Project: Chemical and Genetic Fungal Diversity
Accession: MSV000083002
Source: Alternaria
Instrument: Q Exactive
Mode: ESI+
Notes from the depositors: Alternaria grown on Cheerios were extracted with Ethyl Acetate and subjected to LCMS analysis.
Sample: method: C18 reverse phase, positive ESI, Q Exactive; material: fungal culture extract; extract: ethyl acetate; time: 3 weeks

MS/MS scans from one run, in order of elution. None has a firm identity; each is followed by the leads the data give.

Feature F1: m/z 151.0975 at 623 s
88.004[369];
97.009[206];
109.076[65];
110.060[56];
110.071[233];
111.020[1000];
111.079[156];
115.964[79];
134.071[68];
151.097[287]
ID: Ion formula probably C7H11N4+. Some main peaks are unassigned, so the spectrum may be mixed.

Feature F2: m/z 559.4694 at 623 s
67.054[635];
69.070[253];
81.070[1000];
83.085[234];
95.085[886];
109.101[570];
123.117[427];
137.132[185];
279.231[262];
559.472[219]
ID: Ion formula probably C36H63O4+. Estimated probability 0.82.
Annotated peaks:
559.472 = precursor
279.231 = C18H31O2+
137.132 = C10H17+
123.117 = C9H15+
109.101 = C8H13+
95.085 = C7H11+
83.085 = C6H11+
81.070 = C6H9+
69.070 = C5H9+
67.054 = C5H7+

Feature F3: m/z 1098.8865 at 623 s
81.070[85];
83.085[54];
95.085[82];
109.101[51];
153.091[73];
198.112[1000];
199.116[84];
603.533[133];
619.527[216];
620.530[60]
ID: By mass alone: 109.101 C8H13+, 95.085 C7H11+, 83.085 C6H11+, 81.070 C6H9+.

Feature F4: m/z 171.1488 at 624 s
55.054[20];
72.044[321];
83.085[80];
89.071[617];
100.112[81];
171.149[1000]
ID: Ion C9H19N2O+, likely [M+H]+ of C9H18N2O; structure open. Estimated probability 0.90.
Structure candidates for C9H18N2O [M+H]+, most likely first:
3-Cyclohexyl-1,1-dimethylurea, CN(C)C(=O)NC1CCCCC1 (0.28)
other (0.72)
Annotated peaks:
171.149 = precursor
100.112 = C6H14N+ loss of C3H5NO
89.071 = C3H9N2O+ loss of C6H10
83.085 = C6H11+ loss of C3H8N2O
72.044 = C3H6NO+ loss of C6H13N

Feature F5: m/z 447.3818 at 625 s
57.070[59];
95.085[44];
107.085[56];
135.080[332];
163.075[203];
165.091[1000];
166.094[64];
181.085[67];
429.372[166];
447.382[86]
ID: Tentatively Tocopherylquinone, CC1=C(C)C(=O)C(CCC(C)(O)CCCC(C)CCCC(C)CCCC(C)C)=C(C)C1=O or a related isomer (C29H50O3, [M+H]+). Likely class: Prenol lipids. Estimated probability 0.50.
Structure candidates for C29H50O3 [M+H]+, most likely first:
Tocopherylquinone, CC1=C(C)C(=O)C(CCC(C)(O)CCCC(C)CCCC(C)CCCC(C)C)=C(C)C1=O (0.50)
CC1=C(C)C(=O)C2(CCC(C)CCCC(C)CCCC(C)CCCC(C)C)OC2(C)C1=O (0.06)
CC1=C(C)C2=C(CCC(C)(CCCC(C)CCCC(C)CCCC(C)C)O2)C(C)(O)C1=O (0.06)
Cc1c(O)c(C)c2c(c1CO)OC(C)(CCCC(C)CCCC(C)CCCC(C)C)CC2 (0.05)
CC1=C(C)C(C)(O)C(=O)C2=C1OC(C)(CCCC(C)CCCC(C)CCCC(C)C)CC2 (0.04)
other (0.29)
Annotated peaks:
447.382 = precursor
429.372 = C29H49O2+ loss of H2O
181.085 = C10H13O3+
165.091 = C10H13O2+
163.075 = C10H11O2+
135.080 = C9H11O+
107.085 = C8H11+
95.085 = C7H11+
57.070 = C4H9+

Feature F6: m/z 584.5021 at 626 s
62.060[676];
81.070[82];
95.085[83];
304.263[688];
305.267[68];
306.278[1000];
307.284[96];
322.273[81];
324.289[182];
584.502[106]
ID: Ion C38H66NO3+, likely [M+H]+ of C38H65NO3; structure open. Estimated probability 0.71.
Structure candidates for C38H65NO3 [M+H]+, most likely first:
CCC=CCC=CCC=CCCCCCCCC(=O)OCCNC(=O)CCCCCCCC=CCC=CCCCCC (in silico) (0.10)
CCC=CCC=CCC=CCCCCCCCC(=O)N(CCO)C(=O)CCCCCCCC=CCC=CCCCCC (in silico) (0.05)
other (0.85)
Annotated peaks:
584.502 = precursor
324.289 = C20H38NO2+
322.273 = C20H36NO2+
306.278 = C20H36NO+
304.263 = C20H34NO+
95.085 = C7H11+
81.070 = C6H9+
62.060 = C2H8NO+

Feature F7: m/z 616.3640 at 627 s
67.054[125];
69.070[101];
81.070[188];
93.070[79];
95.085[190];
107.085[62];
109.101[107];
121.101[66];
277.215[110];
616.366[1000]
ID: Ion C30H51N5NaO7+, likely [M+Na]+ of C30H51N5O7; structure open. Another ion of the same compound would help confirm this. Estimated probability 0.75.
Annotated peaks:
616.366 = precursor
277.215 = C18H29O2+
121.101 = C9H13+
109.101 = C8H13+
107.085 = C8H11+
95.085 = C7H11+
93.070 = C7H9+
81.070 = C6H9+
69.070 = C5H9+
67.054 = C5H7+

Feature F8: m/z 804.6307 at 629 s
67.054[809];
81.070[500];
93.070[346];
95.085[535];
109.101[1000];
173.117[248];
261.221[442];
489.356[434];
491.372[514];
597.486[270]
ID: Ion formula probably C48H86NO8+.
Annotated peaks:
597.486 = C39H65O4+
491.372 = C30H51O5+
489.356 = C30H49O5+
261.221 = C18H29O+
173.117 = C9H17O3+
109.101 = C8H13+
95.085 = C7H11+
93.070 = C7H9+
81.070 = C6H9+
67.054 = C5H7+

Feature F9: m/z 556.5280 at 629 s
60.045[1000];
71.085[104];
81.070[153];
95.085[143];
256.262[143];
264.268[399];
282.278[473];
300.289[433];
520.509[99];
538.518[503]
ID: Probably Cer 34:0;O3, C34H69NO4, as [M+H]+. Estimated probability 0.71.
Annotated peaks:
538.518 = C34H68NO3+ loss of H2O
520.509 = C34H66NO2+ loss of 2 H2O
300.289 = C18H38NO2+
282.278 = C18H36NO+
264.268 = C18H34N+
256.262 = C16H34NO+
95.085 = C7H11+
81.070 = C6H9+
71.085 = C5H11+
60.045 = C2H6NO+

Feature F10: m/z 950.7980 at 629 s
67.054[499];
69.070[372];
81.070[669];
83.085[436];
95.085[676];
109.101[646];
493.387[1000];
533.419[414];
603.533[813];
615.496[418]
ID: Ion formula probably C57H108NO9+.
Annotated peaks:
603.533 = C39H71O4+
533.419 = C33H57O5+
493.387 = C30H53O5+
109.101 = C8H13+
95.085 = C7H11+
83.085 = C6H11+
81.070 = C6H9+
69.070 = C5H9+
67.054 = C5H7+

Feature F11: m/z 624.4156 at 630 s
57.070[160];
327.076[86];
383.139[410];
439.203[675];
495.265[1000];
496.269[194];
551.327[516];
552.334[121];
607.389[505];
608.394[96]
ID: Ion formula probably C38H59NO4P+. Estimated probability 0.64.
Structure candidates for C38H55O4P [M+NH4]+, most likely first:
CC(C)(C)c1ccc(OP(=O)(Oc2ccc(C(C)(C)C)cc2C(C)(C)C)Oc2ccc(C(C)(C)C)cc2C(C)(C)C)cc1 (in silico) (0.17)
other (0.83)
Annotated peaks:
607.389 = C38H56O4P+ loss of NH3
552.334 = C34H49O4P+•
551.327 = C34H48O4P+ loss of C4H11N
495.265 = C30H40O4P+ loss of C8H19N
439.203 = C26H32O4P+ loss of C12H27N
383.139 = C22H24O4P+
57.070 = C4H9+

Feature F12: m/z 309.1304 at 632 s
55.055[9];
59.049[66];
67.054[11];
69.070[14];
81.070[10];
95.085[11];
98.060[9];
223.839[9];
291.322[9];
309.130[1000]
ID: Ion formula probably C14H22NaO6+. This scan alone may not settle the call. Estimated probability 0.74.
Annotated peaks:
309.130 = precursor
95.085 = C7H11+
81.070 = C6H9+
69.070 = C5H9+
67.054 = C5H7+
59.049 = C3H7O+
55.055 = C4H7+

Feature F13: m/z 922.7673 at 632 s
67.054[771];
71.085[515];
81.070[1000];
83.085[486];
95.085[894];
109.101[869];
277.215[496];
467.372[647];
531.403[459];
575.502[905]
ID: Ion formula probably C55H104NO9+.
Annotated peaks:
575.502 = C37H67O4+
467.372 = C28H51O5+
277.215 = C18H29O2+
109.101 = C8H13+
95.085 = C7H11+
83.085 = C6H11+
81.070 = C6H9+
71.085 = C5H11+
67.054 = C5H7+

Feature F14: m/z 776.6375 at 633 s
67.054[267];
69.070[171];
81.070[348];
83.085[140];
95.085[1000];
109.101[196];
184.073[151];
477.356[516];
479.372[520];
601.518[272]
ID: Ion formula probably C47H86NO7+.
Annotated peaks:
601.518 = C39H69O4+ loss of C8H17NO3
479.372 = C29H51O5+
477.356 = C29H49O5+
184.073 = C9H12O4+•
109.101 = C8H13+
95.085 = C7H11+
83.085 = C6H11+
81.070 = C6H9+
69.070 = C5H9+
67.054 = C5H7+

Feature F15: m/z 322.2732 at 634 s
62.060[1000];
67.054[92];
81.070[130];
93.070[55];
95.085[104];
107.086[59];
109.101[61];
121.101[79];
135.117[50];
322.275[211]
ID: A weak lead: NAE 18:3, C20H35NO2, [M+H]+. Estimated probability 0.97.
Annotated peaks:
322.275 = precursor
135.117 = C10H15+ loss of C10H21NO2
121.101 = C9H13+
109.101 = C8H13+
107.086 = C8H11+
95.085 = C7H11+
93.070 = C7H9+
81.070 = C6H9+
67.054 = C5H7+
62.060 = C2H8NO+

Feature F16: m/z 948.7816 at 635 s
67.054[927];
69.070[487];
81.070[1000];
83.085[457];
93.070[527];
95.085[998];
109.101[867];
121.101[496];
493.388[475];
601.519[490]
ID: Ion formula probably C57H106NO9+. Another ion of the same compound would help confirm this. Estimated probability 0.64.
Annotated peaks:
601.519 = C39H69O4+
493.388 = C30H53O5+
121.101 = C9H13+
109.101 = C8H13+
95.085 = C7H11+
93.070 = C7H9+
83.085 = C6H11+
81.070 = C6H9+
69.070 = C5H9+
67.054 = C5H7+

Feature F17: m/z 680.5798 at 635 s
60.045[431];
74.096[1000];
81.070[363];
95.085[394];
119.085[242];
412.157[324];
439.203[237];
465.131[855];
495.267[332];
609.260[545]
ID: Ion formula C41H78NO6+; adduct and structure open. Likely class: Glycerolipids. This scan alone may not settle the call. Estimated probability 0.92.
Annotated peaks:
119.085 = C9H11+
95.085 = C7H11+
81.070 = C6H9+

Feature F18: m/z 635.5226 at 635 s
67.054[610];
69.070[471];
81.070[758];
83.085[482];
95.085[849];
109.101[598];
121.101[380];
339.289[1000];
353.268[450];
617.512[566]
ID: Ion formula probably C39H71O6+.
Annotated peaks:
617.512 = C39H69O5+ loss of H2O
353.268 = C21H37O4+
339.289 = C21H39O3+
121.101 = C9H13+
109.101 = C8H13+
95.085 = C7H11+
83.085 = C6H11+
81.070 = C6H9+
69.070 = C5H9+
67.054 = C5H7+

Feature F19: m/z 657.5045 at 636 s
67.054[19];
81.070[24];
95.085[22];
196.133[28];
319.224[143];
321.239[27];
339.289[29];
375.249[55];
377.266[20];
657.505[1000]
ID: Ion formula probably C39H70NaO6+.
Annotated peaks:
657.505 = precursor
375.249 = C21H36NaO4+
339.289 = C21H39O3+
321.239 = C18H34NaO3+
319.224 = C18H32NaO3+
95.085 = C7H11+
81.070 = C6H9+
67.054 = C5H7+

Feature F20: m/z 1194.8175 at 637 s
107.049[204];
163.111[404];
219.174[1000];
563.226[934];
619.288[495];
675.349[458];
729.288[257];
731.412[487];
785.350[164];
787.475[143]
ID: Likely Antioxidant 1010, CC(C)(C)c1cc(CCC(=O)OCC(COC(=O)CCc2cc(C(C)(C)C)c(O)c(C(C)(C)C)c2)(COC(=O)CCc2cc(C(C)(C)C)c(O)c(C(C)(C)C)c2)COC(=O)CCc2cc(C(C)(C)C)c(O)c(C(C)(C)C)c2)cc(C(C)(C)C)c1O (C73H108O12, [M+NH4]+). Estimated probability 0.84.
Structure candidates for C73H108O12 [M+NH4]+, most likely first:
Antioxidant 1010, CC(C)(C)c1cc(CCC(=O)OCC(COC(=O)CCc2cc(C(C)(C)C)c(O)c(C(C)(C)C)c2)(COC(=O)CCc2cc(C(C)(C)C)c(O)c(C(C)(C)C)c2)COC(=O)CCc2cc(C(C)(C)C)c(O)c(C(C)(C)C)c2)cc(C(C)(C)C)c1O (0.84)
other (0.16)
Annotated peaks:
787.475 = C48H67O9+
785.350 = C45H53O12+
731.412 = C44H59O9+
729.288 = C41H45O12+
675.349 = C40H51O9+
219.174 = C15H23O+ (piece *Cc1cc(C(C)(C)C)c(O)c(C(C)(C)C)c1)
163.111 = C11H15O+
107.049 = C7H7O+ hydroxybenzyl

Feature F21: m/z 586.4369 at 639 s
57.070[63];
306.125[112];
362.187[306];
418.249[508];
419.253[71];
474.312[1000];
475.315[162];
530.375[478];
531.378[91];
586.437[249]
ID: Ion C36H61NO3P+, likely [M+H]+ of C36H60NO3P; structure open. Likely class: Benzene and substituted derivatives. Estimated probability 0.83.
Structure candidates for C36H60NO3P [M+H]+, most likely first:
CCCCN(CCCC)P(=O)(Oc1ccc(C(C)(C)C)cc1C(C)(C)C)Oc1ccc(C(C)(C)C)cc1C(C)(C)C (in silico) (0.11)
CC(C)(C)c1cc(C(C)(C)C)c(OP(N)(=O)Oc2c(C(C)(C)C)cc(C(C)(C)C)cc2C(C)(C)C)c(C(C)(C)C)c1 (in silico) (0.03)
other (0.86)
Annotated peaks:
586.437 = precursor
530.375 = C32H53NO3P+ loss of C4H8
474.312 = C28H45NO3P+ loss of C8H16
418.249 = C24H37NO3P+ loss of C12H24
362.187 = C20H29NO3P+
306.125 = C16H21NO3P+
57.070 = C4H9+

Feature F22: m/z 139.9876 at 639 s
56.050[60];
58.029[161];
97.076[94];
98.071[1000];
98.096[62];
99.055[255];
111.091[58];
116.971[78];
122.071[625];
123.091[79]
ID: Unknown.

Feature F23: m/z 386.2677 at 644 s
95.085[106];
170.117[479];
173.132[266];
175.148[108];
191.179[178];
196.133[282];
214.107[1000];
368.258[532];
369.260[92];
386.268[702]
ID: Ion C24H36NO3+, likely [M+H]+ of C24H35NO3; structure open. Estimated probability 0.92.
Annotated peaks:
386.268 = precursor
368.258 = C24H34NO2+ loss of H2O
196.133 = C11H18NO2+ loss of C13H18O
191.179 = C14H23+ loss of C10H13NO3
175.148 = C13H19+
173.132 = C13H17+
170.117 = C9H16NO2+
95.085 = C7H11+

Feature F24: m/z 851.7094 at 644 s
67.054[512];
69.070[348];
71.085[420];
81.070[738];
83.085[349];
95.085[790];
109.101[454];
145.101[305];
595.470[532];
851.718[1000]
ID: By mass alone: 145.101 C11H13+, 109.101 C8H13+, 95.085 C7H11+, 83.085 C6H11+, 81.070 C6H9+, 71.085 C5H11+, 69.070 C5H9+, 67.054 C5H7+.

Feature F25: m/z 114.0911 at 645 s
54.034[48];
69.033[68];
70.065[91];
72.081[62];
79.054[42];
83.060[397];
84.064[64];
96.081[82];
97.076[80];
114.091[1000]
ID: Ion C6H12NO+, likely [M+H]+ of C6H11NO; structure open.

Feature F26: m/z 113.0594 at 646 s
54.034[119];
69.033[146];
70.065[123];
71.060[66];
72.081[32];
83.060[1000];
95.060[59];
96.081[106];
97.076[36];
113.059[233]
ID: By mass alone: 83.060 C4H7N2+, 71.060 C3H7N2+, 69.033 C4H5O+, 54.034 C3H4N+.

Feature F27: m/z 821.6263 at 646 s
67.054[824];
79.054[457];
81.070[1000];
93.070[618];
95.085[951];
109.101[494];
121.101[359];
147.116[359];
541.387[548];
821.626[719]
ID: By mass alone: 147.116 C11H15+, 121.101 C9H13+, 109.101 C8H13+, 95.085 C7H11+, 93.070 C7H9+, 81.070 C6H9+, 79.054 C6H7+, 67.054 C5H7+.

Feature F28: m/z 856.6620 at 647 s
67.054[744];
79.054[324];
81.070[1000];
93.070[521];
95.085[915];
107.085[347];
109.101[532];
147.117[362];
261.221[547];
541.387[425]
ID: By mass alone: 147.117 C11H15+, 109.101 C8H13+, 107.085 C8H11+, 95.085 C7H11+, 93.070 C7H9+, 81.070 C6H9+, 79.054 C6H7+, 67.054 C5H7+.

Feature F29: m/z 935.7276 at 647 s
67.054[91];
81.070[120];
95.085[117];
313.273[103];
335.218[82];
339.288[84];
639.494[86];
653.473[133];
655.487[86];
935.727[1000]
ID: Ion C57H100NaO8+, likely [M+Na]+ of C57H100O8; structure open. This scan alone may not settle the call. Estimated probability 0.85.
Annotated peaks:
935.727 = precursor
655.487 = C39H68NaO6+
653.473 = C39H66NaO6+
639.494 = C39H68NaO5+
339.288 = C21H39O3+
335.218 = C18H32NaO4+
313.273 = C19H37O3+
95.085 = C7H11+
81.070 = C6H9+
67.054 = C5H7+

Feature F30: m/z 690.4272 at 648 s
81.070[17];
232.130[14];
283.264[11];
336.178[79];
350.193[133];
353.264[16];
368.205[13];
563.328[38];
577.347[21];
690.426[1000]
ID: Ion C35H61N3NaO9+, likely [M+Na]+ of C35H61N3O9; structure open. Likely class: Peptidomimetics. Estimated probability 0.86.
Structure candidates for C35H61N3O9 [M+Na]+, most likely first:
Enniatin A1, CCC(C)C1C(=O)OC(C(C)C)C(=O)N(C)C(C(C)CC)C(=O)OC(C(C)C)C(=O)N(C)C(C(C)C)C(=O)OC(C(C)C)C(=O)N1C (0.33)
CCC(C)C1OC(=O)C(C(C)C)N(C)C(=O)C(C(C)C)OC(=O)C(CC(C)C)N(C)C(=O)C(C(C)C)OC(=O)C(C(C)C)N(C)C1=O (0.08)
CCC(C)C1C(=O)OC(C(C)C)C(=O)N(C)C(CC(C)C)C(=O)OC(C(C)C)C(=O)N(C)C(C(C)C)C(=O)OC(C(C)C)C(=O)N1C (0.06)
Enniatin E, CCC(C)C1C(=O)OC(C(C)C)C(=O)N(C)C(C(C)C)C(=O)OC(C(C)C)C(=O)N(C)C(CC(C)C)C(=O)OC(C(C)C)C(=O)N1C (0.05)
other (0.48)
Annotated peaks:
690.426 = precursor
563.328 = C28H48N2NaO8+ loss of C7H13NO
353.264 = C16H37N2O6+
336.178 = C16H27NNaO5+
232.130 = C12H19NNaO2+
81.070 = C6H9+
